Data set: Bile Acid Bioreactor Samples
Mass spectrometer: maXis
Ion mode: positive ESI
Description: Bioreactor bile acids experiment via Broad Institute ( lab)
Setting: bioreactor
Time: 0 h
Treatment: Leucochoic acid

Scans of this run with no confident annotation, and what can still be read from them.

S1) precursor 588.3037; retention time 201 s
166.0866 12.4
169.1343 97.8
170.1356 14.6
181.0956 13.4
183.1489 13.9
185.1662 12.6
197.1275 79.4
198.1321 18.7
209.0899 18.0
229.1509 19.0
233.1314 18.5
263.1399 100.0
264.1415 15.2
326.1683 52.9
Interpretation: [M+H]+ of C29H41N5O8; a weak lead is CC(C)C(NC(=O)C1CCCN1)C(=O)NC(CCC(=O)O)C(=O)N1CCCC1C(=O)NC(Cc1ccccc1)C(=O)O or something close to it.
Peak formulas, by exact mass: 233.1314: C18H17+ | 197.1275: C10H17N2O2+ | 185.1662: C10H21N2O+ | 183.1489: C10H19N2O+ | 169.1343: C9H17N2O+ | 166.0866: C9H12NO2+
Structure candidates for C29H41N5O8 [M+H]+, most likely first: CC(C)C(NC(=O)C1CCCN1)C(=O)NC(CCC(=O)O)C(=O)N1CCCC1C(=O)NC(Cc1ccccc1)C(=O)O (0.38) | CC(C)C(N)C(=O)N1CCCC1C(=O)NC(CCC(=O)O)C(=O)N1CCCC1C(=O)NC(Cc1ccccc1)C(=O)O (in silico) (0.04) | something else (0.58)

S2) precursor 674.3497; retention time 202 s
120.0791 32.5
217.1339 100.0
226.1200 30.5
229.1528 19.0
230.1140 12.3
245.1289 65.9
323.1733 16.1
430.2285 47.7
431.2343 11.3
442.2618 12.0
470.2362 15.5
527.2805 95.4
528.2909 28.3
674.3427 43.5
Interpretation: [M+H]+ of C32H47N7O9; probably CC(C)C(NC(=O)C(CO)NC(=O)C(CCC(N)=O)NC(=O)C1CCCN1C(=O)C1CCCN1C(=O)C(N)Cc1ccccc1)C(=O)O or a near isomer. Class: Polypeptides.
Peak formulas, by exact mass: 674.3427: precursor | 245.1289: C14H17N2O2+ | 229.1528: C11H21N2O3+ | 217.1339: C13H17N2O+ | 120.0791: C8H10N+
Structure candidates for C32H47N7O9 [M+H]+, most likely first: CC(C)C(NC(=O)C(CO)NC(=O)C(CCC(N)=O)NC(=O)C1CCCN1C(=O)C1CCCN1C(=O)C(N)Cc1ccccc1)C(=O)O (0.72) | something else (0.28)

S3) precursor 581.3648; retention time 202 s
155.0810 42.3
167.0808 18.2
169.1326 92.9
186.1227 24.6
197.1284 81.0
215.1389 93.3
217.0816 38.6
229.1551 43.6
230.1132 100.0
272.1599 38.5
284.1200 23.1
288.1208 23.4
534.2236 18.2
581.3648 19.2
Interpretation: [M+H]+ of C28H48N6O7; a weak lead is CC(C)CC(NC(=O)C(NC(=O)C1CCCN1)C(C)C)C(=O)NCC(=O)N1CCCC1C(=O)NC(C(=O)O)C(C)C or something close to it.
Peak formulas, by exact mass: 581.3648: precursor | 272.1599: C12H22N3O4+ | 230.1132: C9H16N3O4+ | 229.1551: C11H21N2O3+ | 215.1389: C10H19N2O3+ | 197.1284: C10H17N2O2+ | 186.1227: C8H16N3O2+ | 169.1326: C9H17N2O+ | 167.0808: C8H11N2O2+ | 155.0810: C7H11N2O2+
Structure candidates for C28H48N6O7 [M+H]+, most likely first: CC(C)CC(NC(=O)C(NC(=O)C1CCCN1)C(C)C)C(=O)NCC(=O)N1CCCC1C(=O)NC(C(=O)O)C(C)C (0.41) | something else (0.59)

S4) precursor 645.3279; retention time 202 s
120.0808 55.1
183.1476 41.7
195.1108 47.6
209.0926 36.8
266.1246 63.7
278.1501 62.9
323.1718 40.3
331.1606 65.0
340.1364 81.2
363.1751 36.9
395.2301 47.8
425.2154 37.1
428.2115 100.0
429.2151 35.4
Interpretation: Formula candidates: C36H45N4O7+ (100% of fragment height).

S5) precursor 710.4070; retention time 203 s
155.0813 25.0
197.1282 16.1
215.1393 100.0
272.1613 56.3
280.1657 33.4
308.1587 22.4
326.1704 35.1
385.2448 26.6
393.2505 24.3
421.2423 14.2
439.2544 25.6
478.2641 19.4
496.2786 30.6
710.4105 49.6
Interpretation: [M+H]+ of C33H55N7O10; a weak lead is CC(C)CC(NC(=O)C(NC(=O)C1CCCN1C(=O)C(N)CCC(=O)O)C(C)C)C(=O)NCC(=O)N1CCCC1C(=O)NC(C(=O)O)C(C)C or something close to it. Class: Polypeptides.
Peak formulas, by exact mass: 710.4105: precursor | 496.2786: C23H38N5O7+ | 280.1657: C14H22N3O3+ | 215.1393: C10H19N2O3+ | 197.1282: C10H17N2O2+ | 155.0813: C7H11N2O2+
Structure candidates for C33H55N7O10 [M+H]+, most likely first: CC(C)CC(NC(=O)C(NC(=O)C1CCCN1C(=O)C(N)CCC(=O)O)C(C)C)C(=O)NCC(=O)N1CCCC1C(=O)NC(C(=O)O)C(C)C (0.65) | something else (0.35)

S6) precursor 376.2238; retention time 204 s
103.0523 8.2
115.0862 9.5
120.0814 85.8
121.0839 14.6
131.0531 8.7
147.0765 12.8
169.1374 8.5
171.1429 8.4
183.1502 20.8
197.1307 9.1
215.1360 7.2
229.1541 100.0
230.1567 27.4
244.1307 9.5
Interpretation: Tentative composition C20H30N3O4+.
Peak formulas, by exact mass: 229.1541: C11H21N2O3+ | 183.1502: C10H19N2O+ | 147.0765: C5H11N2O3+ | 120.0814: C8H10N+ | 115.0862: C5H11N2O+ | 103.0523: C8H7+
Structure candidates for C20H29N3O4 [M+H]+, most likely first: CC(C)C(NC(=O)C1CCN(C(=O)C(N)Cc2ccccc2)CC1)C(=O)O (0.21) | Phe-Pro-Ile, CCC(C)C(NC(=O)C1CCCN1C(=O)C(N)Cc1ccccc1)C(=O)O (0.09) | something else (0.70)

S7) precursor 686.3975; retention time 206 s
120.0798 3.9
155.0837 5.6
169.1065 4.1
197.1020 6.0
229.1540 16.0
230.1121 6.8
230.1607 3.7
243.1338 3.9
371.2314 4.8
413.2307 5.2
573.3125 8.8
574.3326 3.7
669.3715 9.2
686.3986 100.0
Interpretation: Likely formula C33H51N9O7 ([M+H]+, ion C33H52N9O7+).
Peak formulas, by exact mass: 686.3986: precursor | 669.3715: C33H49N8O7+ (NH3 lost) | 574.3326: C28H44N7O6+ | 230.1607: C9H20N5O2+ | 155.0837: C12H11+ | 120.0798: C8H10N+
Structure candidates for C33H51N9O7 [M+H]+, most likely first: CCC(C)C(NC(=O)C1CCCN1C(=O)C(Cc1ccccc1)NC(=O)C1CCCN1C(=O)CNC(=O)C(N)CCCNC(=N)N)C(=O)O (0.43) | CC(C)CC(NC(=O)C1CCCN1C(=O)C(Cc1ccccc1)NC(=O)C1CCCN1C(=O)CNC(=O)C(N)CCCNC(=N)N)C(=O)O (in silico) (0.04) | something else (0.53)

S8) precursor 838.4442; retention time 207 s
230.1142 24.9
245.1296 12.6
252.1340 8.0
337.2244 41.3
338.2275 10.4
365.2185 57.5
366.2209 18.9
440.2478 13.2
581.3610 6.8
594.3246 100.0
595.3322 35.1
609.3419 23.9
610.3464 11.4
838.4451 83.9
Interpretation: [M+H]+ of C41H59N9O10; a weak lead is CCC(C)C(NC(=O)C1CCCN1C(=O)CNC(=O)C1CCCN1C(=O)C(Cc1ccccc1)NC(=O)C1CCCN1)C(=O)N1CCCC1C(=O)NC(CC(N)=O)C(=O)O or something close to it. Class: Peptidomimetics.
Structure candidates for C41H59N9O10 [M+H]+, most likely first: CCC(C)C(NC(=O)C1CCCN1C(=O)CNC(=O)C1CCCN1C(=O)C(Cc1ccccc1)NC(=O)C1CCCN1)C(=O)N1CCCC1C(=O)NC(CC(N)=O)C(=O)O (0.51) | CC(C)CC(NC(=O)C1CCCN1C(=O)CNC(=O)C1CCCN1C(=O)C(Cc1ccccc1)NC(=O)C1CCCN1)C(=O)N1CCCC1C(=O)NC(CC(N)=O)C(=O)O (in silico) (0.05) | something else (0.44)

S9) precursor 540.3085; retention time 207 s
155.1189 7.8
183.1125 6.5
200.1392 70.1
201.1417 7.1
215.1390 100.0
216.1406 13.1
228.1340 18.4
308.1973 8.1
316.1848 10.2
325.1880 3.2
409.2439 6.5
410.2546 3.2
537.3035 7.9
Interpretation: Formula candidates: C30H42N3O6+ (91% of fragment height); C27H46N3O6S+ (95% of fragment height).

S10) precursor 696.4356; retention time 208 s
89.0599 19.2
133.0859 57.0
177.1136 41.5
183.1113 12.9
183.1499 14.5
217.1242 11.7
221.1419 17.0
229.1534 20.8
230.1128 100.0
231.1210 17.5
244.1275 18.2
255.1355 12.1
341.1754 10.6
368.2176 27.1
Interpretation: Tentatively HO-PEG15-OH, OCCOCCOCCOCCOCCOCCOCCOCCOCCOCCOCCOCCOCCOCCOCCO (C30H62O16, [M+NH4]+). Class: Organooxygen compounds. A better scan would help confirm this.
Peak formulas, by exact mass: 341.1754: C21H25O4+ | 255.1355: C17H19O2+ | 231.1210: C11H19O5+ | 217.1242: C14H17O2+ | 177.1136: C8H17O4+ | 133.0859: C6H13O3+ | 89.0599: C4H9O2+
Structure candidates for C30H62O16 [M+NH4]+, most likely first: HO-PEG15-OH, OCCOCCOCCOCCOCCOCCOCCOCCOCCOCCOCCOCCOCCOCCOCCO (0.67) | something else (0.33)

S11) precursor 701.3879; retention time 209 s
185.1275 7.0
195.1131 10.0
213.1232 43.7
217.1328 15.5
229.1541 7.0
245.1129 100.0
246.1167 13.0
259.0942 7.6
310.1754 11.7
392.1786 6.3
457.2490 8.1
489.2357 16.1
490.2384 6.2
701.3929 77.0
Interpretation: Tentatively HO-PEG15-OH, OCCOCCOCCOCCOCCOCCOCCOCCOCCOCCOCCOCCOCCOCCOCCO (C30H62O16, [M+Na]+). Class: Organooxygen compounds. This ion alone may not settle the call.

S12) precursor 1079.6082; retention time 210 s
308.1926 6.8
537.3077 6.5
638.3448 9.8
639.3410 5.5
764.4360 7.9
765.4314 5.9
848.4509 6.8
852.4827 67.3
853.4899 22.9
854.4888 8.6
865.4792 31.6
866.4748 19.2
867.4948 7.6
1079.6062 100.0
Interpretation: [M+H]+ of C49H82N12O15; a weak lead is CCC(C)C(NC(=O)C(N)CC(N)=O)C(=O)N1CCCC1C(=O)N1CCCC1C(=O)NC(CC(C)C)C(=O)NC(C(=O)NC(CCC(N)=O)C(=O)NC(C(=O)N1CCCC1C(=O)NC(C(=O)O)C(C)C)C(C)O)C(C)O or something close to it. Class: Polypeptides.
Structure candidates for C49H82N12O15 [M+H]+, most likely first: CCC(C)C(NC(=O)C(N)CC(N)=O)C(=O)N1CCCC1C(=O)N1CCCC1C(=O)NC(CC(C)C)C(=O)NC(C(=O)NC(CCC(N)=O)C(=O)NC(C(=O)N1CCCC1C(=O)NC(C(=O)O)C(C)C)C(C)O)C(C)O (0.34) | CC(C)CC(NC(=O)C1CCCN1C(=O)C1CCCN1C(=O)C(CC(C)C)NC(=O)C(N)CC(N)=O)C(=O)NC(C(=O)NC(CCC(N)=O)C(=O)NC(C(=O)N1CCCC1C(=O)NC(C(=O)O)C(C)C)C(C)O)C(C)O (in silico) (0.03) | something else (0.63)

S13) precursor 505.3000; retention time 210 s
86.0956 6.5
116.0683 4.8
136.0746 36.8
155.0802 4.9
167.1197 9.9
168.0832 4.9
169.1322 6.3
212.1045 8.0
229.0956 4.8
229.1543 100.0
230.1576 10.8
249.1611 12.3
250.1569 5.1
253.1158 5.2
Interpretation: [M+H]+ of C26H40N4O6; a weak lead is CCC(C)C(NC(=O)C1CCCN1C(=O)C(NC(=O)C(N)Cc1ccc(O)cc1)C(C)CC)C(=O)O or something close to it. A better scan would help confirm this.
Peak formulas, by exact mass: 229.1543: C11H21N2O3+ | 169.1322: C9H17N2O+ | 167.1197: C9H15N2O+ | 155.0802: C7H11N2O2+ | 136.0746: C8H10NO+ | 86.0956: C5H12N+
Structure candidates for C26H40N4O6 [M+H]+, most likely first: CCC(C)C(NC(=O)C1CCCN1C(=O)C(NC(=O)C(N)Cc1ccc(O)cc1)C(C)CC)C(=O)O (0.34) | CCC(C)C(NC(=O)C1CCCN1C(=O)C(CC(C)C)NC(=O)C(N)Cc1ccc(O)cc1)C(=O)O (in silico) (0.03) | something else (0.63)

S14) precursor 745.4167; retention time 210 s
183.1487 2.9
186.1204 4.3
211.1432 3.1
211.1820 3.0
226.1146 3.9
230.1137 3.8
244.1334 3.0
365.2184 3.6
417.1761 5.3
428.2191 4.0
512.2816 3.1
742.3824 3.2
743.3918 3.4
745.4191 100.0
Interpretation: Tentative composition C32H66NaO17+. This ion alone may not settle the call.

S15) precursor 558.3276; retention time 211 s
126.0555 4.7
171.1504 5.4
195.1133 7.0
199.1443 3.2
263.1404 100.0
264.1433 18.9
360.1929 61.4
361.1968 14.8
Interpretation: [M+H]+ of C29H43N5O6; probably CC(C)C(N)C(=O)NC(C(=O)N1CCCC1C(=O)N1CCCC1C(=O)NC(Cc1ccccc1)C(=O)O)C(C)C or a near isomer. Class: Polypeptides.
Peak formulas, by exact mass: 360.1929: C19H26N3O4+ | 195.1133: C10H15N2O2+ | 171.1504: C9H19N2O+ | 126.0555: C6H8NO2+
Structure candidates for C29H43N5O6 [M+H]+, most likely first: CC(C)C(N)C(=O)NC(C(=O)N1CCCC1C(=O)N1CCCC1C(=O)NC(Cc1ccccc1)C(=O)O)C(C)C (0.78) | something else (0.22)

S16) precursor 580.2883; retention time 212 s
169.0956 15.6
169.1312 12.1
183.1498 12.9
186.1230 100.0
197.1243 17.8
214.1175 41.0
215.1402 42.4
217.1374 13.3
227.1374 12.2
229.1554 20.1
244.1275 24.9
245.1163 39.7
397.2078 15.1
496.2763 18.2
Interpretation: No annotation.

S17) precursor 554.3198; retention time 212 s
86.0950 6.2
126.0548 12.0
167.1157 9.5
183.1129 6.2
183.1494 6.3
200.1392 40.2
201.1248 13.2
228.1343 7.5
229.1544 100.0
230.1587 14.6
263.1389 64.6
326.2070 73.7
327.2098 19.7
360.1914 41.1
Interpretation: Tentative composition C26H44N5O8+.
Peak formulas, by exact mass: 263.1389: C14H19N2O3+ | 229.1544: C11H21N2O3+ | 228.1343: C10H18N3O3+ | 201.1248: C9H17N2O3+ | 200.1392: C9H18N3O2+ | 183.1494: C10H19N2O+ | 183.1129: C9H15N2O2+ | 126.0548: C6H8NO2+ | 86.0950: C5H12N+

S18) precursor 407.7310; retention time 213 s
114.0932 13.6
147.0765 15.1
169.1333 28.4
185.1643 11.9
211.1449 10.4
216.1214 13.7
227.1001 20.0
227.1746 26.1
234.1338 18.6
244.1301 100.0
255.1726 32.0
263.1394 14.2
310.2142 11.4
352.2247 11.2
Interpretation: No confident match or formula.

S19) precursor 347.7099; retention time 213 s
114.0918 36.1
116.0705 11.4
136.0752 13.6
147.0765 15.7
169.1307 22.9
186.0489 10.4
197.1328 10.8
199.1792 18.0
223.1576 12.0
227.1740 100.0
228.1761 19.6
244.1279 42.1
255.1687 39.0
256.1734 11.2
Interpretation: Fragments with one fitting formula: 116.0705 C5H10NO2+.

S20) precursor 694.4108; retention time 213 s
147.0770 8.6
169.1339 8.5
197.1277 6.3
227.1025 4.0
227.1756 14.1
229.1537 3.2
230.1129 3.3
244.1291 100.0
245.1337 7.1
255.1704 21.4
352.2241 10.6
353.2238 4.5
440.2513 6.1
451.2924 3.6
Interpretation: Likely formula C33H55N7O9 ([M+H]+, ion C33H56N7O9+).
Peak formulas, by exact mass: 255.1704: C13H23N2O3+ | 227.1756: C12H23N2O2+ | 197.1277: C10H17N2O2+ | 169.1339: C9H17N2O+ | 147.0770: C5H11N2O3+

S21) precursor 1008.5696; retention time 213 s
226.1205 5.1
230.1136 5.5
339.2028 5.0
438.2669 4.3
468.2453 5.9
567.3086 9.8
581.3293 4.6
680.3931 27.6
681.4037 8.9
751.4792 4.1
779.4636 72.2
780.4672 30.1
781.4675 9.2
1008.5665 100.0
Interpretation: [M+H]+ of C46H77N11O14; a weak lead is CCC(C)C(NC(=O)C(CCC(=O)O)NC(=O)C(CC(C)C)NC(=O)C(CCC(N)=O)NC(=O)C1CCCN1C(=O)C(N)C(C)C)C(=O)NC(C(=O)N1CCCC1C(=O)NC(CC(N)=O)C(=O)O)C(C)C or something close to it.
Structure candidates for C46H77N11O14 [M+H]+, most likely first: CCC(C)C(NC(=O)C(CCC(=O)O)NC(=O)C(CC(C)C)NC(=O)C(CCC(N)=O)NC(=O)C1CCCN1C(=O)C(N)C(C)C)C(=O)NC(C(=O)N1CCCC1C(=O)NC(CC(N)=O)C(=O)O)C(C)C (0.61) | something else (0.39)

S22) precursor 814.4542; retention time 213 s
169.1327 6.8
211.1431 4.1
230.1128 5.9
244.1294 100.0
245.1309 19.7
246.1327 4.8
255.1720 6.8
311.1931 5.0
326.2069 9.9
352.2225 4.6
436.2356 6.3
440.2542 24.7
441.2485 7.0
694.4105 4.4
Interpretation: Likely formula C37H63N7O13 ([M+H]+, ion C37H64N7O13+).
Peak formulas, by exact mass: 211.1431: C11H19N2O2+ | 169.1327: C9H17N2O+

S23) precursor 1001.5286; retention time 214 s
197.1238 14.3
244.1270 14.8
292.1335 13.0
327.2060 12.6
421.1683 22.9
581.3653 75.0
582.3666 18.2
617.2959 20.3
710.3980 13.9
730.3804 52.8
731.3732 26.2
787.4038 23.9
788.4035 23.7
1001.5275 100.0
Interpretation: Tentative composition C47H73N10O14+.
Structure candidates for C47H72N10O14 [M+H]+, most likely first: CC(C)CC(NC(=O)C(NC(=O)C1CCCN1C(=O)C(CCC(=O)O)NC(=O)C(CCC(N)=O)NC(=O)C(N)Cc1ccc(O)cc1)C(C)C)C(=O)NCC(=O)N1CCCC1C(=O)NC(C(=O)O)C(C)C (0.21) | something else (0.79)

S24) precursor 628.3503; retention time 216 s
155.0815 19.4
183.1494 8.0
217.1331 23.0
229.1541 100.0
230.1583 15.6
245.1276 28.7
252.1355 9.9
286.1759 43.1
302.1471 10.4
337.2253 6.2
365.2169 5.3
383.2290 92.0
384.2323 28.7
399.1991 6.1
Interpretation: Tentative composition C32H47N6O7+. The selected precursor is its M+1 isotope peak.

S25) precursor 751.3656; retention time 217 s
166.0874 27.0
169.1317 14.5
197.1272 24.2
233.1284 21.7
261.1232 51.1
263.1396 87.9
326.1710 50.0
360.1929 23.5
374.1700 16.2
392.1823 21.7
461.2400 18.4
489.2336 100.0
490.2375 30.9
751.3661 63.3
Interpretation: [M+H]+ of C38H50N6O10; probably CC(C)C(NC(=O)C1CCCN1C(=O)C(N)Cc1ccc(O)cc1)C(=O)NC(CCC(=O)O)C(=O)N1CCCC1C(=O)NC(Cc1ccccc1)C(=O)O or a near isomer. Class: Carboxylic acids and derivatives.
Peak formulas, by exact mass: 751.3661: precursor | 263.1396: C14H19N2O3+ | 261.1232: C14H17N2O3+ | 233.1284: C13H17N2O2+ | 197.1272: C10H17N2O2+ | 166.0874: C9H12NO2+
Structure candidates for C38H50N6O10 [M+H]+, most likely first: CC(C)C(NC(=O)C1CCCN1C(=O)C(N)Cc1ccc(O)cc1)C(=O)NC(CCC(=O)O)C(=O)N1CCCC1C(=O)NC(Cc1ccccc1)C(=O)O (0.77) | something else (0.23)

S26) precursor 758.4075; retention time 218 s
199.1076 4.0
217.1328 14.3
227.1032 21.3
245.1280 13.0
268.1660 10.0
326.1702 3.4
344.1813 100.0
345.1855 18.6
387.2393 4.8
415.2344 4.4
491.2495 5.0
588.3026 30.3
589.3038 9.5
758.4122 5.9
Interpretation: Likely formula C37H55N7O10 ([M+H]+, ion C37H56N7O10+). Class: Carboxylic acids and derivatives.
Peak formulas, by exact mass: 758.4122: precursor | 268.1660: C13H22N3O3+ | 245.1280: C14H17N2O2+ | 217.1328: C13H17N2O+ | 199.1076: C9H15N2O3+
Structure candidates for C37H55N7O10 [M+H]+, most likely first: CC(NC(=O)C(N)C(C)C)C(=O)N1CCCC1C(=O)NC(Cc1ccccc1)C(=O)N1CCCC1C(=O)NC(CCC(=O)O)C(=O)NC(C(=O)O)C(C)C (in silico) (0.22) | something else (0.78)

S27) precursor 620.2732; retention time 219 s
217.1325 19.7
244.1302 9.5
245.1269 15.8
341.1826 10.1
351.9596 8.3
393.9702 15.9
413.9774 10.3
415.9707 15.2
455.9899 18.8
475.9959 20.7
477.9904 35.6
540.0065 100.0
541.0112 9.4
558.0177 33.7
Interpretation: The ion is C29H42N5O8S+. A better scan would help confirm this. Much of the strong signal is not assigned to this ion.

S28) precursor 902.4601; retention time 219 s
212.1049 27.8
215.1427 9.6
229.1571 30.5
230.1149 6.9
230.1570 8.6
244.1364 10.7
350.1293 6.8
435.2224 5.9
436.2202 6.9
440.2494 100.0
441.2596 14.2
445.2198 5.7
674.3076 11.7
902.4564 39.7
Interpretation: Likely formula C42H63N9O13 ([M+H]+, ion C42H64N9O13+). A better scan would help confirm this.
Peak formulas, by exact mass: 902.4564: precursor | 215.1427: C15H19O+
Structure candidates for C42H63N9O13 [M+H]+, most likely first: CCC(C)C(NC(=O)C1CCCN1C(=O)C(CC(N)=O)NC(=O)C1CCCN1C(=O)C(NC(=O)C(CC(=O)O)NC(=O)C(CO)NC(=O)C(N)Cc1ccccc1)C(C)CC)C(=O)O (0.22) | something else (0.78)

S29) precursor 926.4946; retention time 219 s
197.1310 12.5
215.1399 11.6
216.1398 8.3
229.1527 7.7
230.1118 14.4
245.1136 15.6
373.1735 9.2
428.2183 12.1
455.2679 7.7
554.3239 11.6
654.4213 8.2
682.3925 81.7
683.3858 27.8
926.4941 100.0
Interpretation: Likely formula C45H67N9O12 ([M+H]+, ion C45H68N9O12+). A better scan would help confirm this.
Peak formulas, by exact mass: 926.4941: precursor | 216.1398: C14H18NO+ | 215.1399: C10H19N2O3+ | 197.1310: C15H17+
